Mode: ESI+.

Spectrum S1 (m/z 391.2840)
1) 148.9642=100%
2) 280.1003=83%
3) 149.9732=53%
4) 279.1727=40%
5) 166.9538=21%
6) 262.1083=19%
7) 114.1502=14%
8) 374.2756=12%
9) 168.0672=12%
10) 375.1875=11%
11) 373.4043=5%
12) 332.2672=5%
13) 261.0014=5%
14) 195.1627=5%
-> The ion is C24H39O4+. This scan alone may not settle the call. Some main peaks are unassigned, so the spectrum may be mixed. RT 30.8 min.

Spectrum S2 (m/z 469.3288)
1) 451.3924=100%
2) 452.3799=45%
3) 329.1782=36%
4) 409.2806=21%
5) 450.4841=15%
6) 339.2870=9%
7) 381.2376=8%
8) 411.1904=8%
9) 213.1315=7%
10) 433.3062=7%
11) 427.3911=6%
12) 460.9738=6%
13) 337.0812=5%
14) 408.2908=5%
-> Tentative composition C28H46NaO4+. This ion alone may not settle the call. RT 30.8 min.

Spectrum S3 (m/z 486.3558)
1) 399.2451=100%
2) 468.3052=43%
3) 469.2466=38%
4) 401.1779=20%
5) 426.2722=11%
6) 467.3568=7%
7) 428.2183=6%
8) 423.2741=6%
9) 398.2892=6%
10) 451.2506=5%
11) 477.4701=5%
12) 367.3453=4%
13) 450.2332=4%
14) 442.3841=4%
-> Tentative composition C30H48NO4+. This scan alone may not settle the call. Some main peaks are unassigned, so the spectrum may be mixed. RT 30.9 min.

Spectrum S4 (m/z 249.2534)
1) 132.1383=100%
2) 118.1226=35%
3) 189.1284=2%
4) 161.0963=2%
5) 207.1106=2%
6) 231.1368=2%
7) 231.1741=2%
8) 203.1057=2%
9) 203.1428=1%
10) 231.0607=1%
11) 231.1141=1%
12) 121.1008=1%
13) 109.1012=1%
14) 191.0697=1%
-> Small ions: 132.1383 C7H18NO+, 118.1226 C6H16NO+. No formula scored well. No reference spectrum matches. RT 30.9 min.

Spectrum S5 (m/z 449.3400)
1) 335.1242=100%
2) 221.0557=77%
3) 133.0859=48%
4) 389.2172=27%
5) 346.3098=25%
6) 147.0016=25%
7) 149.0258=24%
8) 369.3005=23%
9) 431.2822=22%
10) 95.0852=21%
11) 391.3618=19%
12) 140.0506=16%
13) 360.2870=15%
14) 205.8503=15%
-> Small ions: 133.0859 C6H13O3+, 95.0852 C7H11+. Possible markers: 133.0859 (polyethylene glycol unit). No formula scored well. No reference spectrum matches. RT 30.9 min.

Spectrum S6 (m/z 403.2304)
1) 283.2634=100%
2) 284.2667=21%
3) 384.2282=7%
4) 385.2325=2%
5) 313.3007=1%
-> Ranked ion formulas (unconfirmed): C24H35O3S+, score 0.10. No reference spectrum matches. RT 31.0 min.

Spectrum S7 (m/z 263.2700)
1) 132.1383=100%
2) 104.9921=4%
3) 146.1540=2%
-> Tentative composition C14H35N2O2+. RT 31.1 min.
Peak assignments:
  132.1383 C7H18NO+

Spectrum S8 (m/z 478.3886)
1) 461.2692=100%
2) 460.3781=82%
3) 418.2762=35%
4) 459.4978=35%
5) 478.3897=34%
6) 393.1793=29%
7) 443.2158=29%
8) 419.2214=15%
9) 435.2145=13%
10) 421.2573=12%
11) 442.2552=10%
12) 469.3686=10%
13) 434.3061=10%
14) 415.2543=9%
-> Tentative composition C29H52NO4+. Some main peaks are unassigned, so the spectrum may be mixed. RT 31.1 min.

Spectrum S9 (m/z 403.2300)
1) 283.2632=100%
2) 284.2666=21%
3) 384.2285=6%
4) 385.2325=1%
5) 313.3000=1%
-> Ranked ion formulas (unconfirmed): C24H35O3S+, score 0.29. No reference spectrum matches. RT 31.1 min.

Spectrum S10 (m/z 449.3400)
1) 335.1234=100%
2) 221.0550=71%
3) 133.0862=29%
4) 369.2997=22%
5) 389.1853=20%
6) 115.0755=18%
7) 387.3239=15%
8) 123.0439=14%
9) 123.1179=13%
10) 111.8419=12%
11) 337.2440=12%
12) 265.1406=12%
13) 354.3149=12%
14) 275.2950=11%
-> Small ions: 133.0862 C6H13O3+, 123.0439 C7H7O2+, 115.0755 C6H11O2+. Possible markers: 133.0862 (polyethylene glycol unit). No formula scored well. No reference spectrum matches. RT 31.2 min.

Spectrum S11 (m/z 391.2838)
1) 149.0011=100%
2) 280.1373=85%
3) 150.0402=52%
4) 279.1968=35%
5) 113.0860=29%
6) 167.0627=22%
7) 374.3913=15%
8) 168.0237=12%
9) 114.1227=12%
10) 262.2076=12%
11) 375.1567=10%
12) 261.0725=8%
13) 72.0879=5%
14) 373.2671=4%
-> Tentative composition C24H39O4+. Some main peaks are unassigned, so the spectrum may be mixed. RT 31.2 min.

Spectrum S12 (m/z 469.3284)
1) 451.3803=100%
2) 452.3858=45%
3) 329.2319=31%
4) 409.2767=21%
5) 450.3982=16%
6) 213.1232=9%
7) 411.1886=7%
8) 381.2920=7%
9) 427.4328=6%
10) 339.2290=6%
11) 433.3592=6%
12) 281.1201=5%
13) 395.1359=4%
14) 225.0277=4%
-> Tentative composition C28H46NaO4+. This ion alone may not settle the call. Some main peaks are unassigned, so the spectrum may be mixed. RT 31.2 min.

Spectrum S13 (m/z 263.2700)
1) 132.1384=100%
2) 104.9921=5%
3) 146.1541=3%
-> Tentative composition C14H35N2O2+. RT 31.3 min.
Peak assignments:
  132.1384 C7H18NO+

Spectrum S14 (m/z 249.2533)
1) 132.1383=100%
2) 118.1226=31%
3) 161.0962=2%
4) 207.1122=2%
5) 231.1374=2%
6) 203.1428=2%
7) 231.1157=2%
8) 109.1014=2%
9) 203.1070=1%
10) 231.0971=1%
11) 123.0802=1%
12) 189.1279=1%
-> Small ions: 132.1383 C7H18NO+, 118.1226 C6H16NO+. No formula scored well. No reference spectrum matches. RT 31.3 min.

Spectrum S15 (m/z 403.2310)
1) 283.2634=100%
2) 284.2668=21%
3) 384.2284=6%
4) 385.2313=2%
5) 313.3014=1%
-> Tentative composition C20H35O8+. This scan alone may not settle the call. RT 31.5 min.

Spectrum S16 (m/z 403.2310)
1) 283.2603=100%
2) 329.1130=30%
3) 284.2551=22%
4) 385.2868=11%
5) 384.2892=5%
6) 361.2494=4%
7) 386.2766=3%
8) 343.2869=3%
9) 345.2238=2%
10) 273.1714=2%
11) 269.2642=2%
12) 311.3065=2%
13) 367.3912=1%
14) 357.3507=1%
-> Tentative composition C20H35O8+. This scan alone may not settle the call. RT 31.5 min.

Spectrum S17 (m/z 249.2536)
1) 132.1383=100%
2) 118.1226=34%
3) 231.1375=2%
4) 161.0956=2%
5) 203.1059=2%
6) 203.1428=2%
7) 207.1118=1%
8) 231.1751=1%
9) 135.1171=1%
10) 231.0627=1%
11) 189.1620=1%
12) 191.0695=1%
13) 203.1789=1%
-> Small ions: 132.1383 C7H18NO+, 118.1226 C6H16NO+. No formula scored well. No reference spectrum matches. RT 31.5 min.

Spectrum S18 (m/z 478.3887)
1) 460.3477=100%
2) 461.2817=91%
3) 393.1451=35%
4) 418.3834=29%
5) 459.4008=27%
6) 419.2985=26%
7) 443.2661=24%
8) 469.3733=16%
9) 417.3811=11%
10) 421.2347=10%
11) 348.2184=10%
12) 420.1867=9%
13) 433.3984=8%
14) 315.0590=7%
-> Tentative composition C29H52NO4+. This scan alone may not settle the call. Some main peaks are unassigned, so the spectrum may be mixed. RT 31.6 min.

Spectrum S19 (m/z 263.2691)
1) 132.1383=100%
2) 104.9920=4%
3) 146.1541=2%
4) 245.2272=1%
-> Tentative composition C14H35N2O2+. RT 31.6 min.
Peak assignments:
  132.1383 C7H18NO+

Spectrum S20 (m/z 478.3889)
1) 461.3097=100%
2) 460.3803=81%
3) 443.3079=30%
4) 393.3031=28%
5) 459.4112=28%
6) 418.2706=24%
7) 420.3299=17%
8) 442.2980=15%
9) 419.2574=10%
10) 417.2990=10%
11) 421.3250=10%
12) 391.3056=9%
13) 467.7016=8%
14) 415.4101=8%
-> Tentative composition C29H52NO4+. Some main peaks are unassigned, so the spectrum may be mixed. RT 31.7 min.

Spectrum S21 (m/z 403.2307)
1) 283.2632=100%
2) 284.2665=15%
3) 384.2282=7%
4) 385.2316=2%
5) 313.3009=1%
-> Tentative composition C20H35O8+. This scan alone may not settle the call. RT 31.8 min.

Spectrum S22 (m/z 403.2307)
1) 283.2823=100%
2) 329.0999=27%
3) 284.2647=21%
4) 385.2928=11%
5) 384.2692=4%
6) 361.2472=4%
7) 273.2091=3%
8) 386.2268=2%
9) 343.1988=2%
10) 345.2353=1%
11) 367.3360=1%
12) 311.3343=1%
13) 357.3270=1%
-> Tentative composition C20H35O8+. This scan alone may not settle the call. Some main peaks are unassigned, so the spectrum may be mixed. RT 31.8 min.

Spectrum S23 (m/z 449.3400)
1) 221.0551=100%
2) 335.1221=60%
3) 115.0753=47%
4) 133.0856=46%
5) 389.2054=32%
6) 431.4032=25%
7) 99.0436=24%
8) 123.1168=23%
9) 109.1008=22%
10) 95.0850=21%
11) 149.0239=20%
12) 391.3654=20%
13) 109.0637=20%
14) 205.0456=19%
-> Small ions: 133.0856 C6H13O3+, 123.1168 C9H15+, 115.0753 C6H11O2+, 109.1008 C8H13+, 95.0850 C7H11+. Possible markers: 133.0856 (polyethylene glycol unit). No formula scored well. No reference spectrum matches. RT 31.8 min.

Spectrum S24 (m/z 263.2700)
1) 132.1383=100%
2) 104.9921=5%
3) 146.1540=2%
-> Tentative composition C14H35N2O2+. RT 31.9 min.
Peak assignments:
  132.1383 C7H18NO+

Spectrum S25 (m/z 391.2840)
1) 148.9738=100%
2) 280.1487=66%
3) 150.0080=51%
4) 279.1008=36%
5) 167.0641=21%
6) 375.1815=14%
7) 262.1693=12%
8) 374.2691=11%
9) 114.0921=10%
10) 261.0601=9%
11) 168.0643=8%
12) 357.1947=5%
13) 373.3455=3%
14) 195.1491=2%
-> The ion is C24H39O4+. This scan alone may not settle the call. Some main peaks are unassigned, so the spectrum may be mixed. RT 31.9 min.

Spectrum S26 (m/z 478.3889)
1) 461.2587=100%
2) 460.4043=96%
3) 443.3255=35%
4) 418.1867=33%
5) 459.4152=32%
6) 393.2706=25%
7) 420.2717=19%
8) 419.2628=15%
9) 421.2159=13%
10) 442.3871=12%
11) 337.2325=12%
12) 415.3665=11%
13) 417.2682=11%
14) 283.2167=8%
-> Tentative composition C29H52NO4+. This scan alone may not settle the call. Some main peaks are unassigned, so the spectrum may be mixed. RT 31.9 min.

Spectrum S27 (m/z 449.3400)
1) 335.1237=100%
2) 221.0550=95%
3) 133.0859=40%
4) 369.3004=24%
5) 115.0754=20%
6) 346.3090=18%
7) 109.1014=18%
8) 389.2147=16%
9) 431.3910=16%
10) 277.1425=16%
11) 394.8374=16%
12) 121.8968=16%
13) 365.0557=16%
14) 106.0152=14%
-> Small ions: 133.0859 C6H13O3+, 115.0754 C6H11O2+, 109.1014 C8H13+. Possible markers: 133.0859 (polyethylene glycol unit). No formula scored well. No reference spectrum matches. RT 31.9 min.

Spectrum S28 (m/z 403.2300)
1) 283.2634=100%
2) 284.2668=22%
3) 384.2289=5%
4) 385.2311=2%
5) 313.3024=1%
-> Ranked ion formulas (unconfirmed): C24H35O3S+, score 0.43. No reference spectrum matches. RT 32.0 min.

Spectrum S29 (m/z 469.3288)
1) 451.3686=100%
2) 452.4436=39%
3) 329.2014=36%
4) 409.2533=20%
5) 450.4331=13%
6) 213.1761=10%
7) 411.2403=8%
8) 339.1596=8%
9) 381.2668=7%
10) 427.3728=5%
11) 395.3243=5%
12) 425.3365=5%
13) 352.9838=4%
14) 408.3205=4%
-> Tentative composition C28H46NaO4+. This ion alone may not settle the call. RT 32.0 min.

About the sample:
MS platform: LTQ Velos ETD
Preparation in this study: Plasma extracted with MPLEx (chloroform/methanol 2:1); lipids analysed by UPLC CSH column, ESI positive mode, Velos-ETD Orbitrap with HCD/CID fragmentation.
Run type: pooled QC
Method: LC-MS/MS lipidomics, positive mode
Project: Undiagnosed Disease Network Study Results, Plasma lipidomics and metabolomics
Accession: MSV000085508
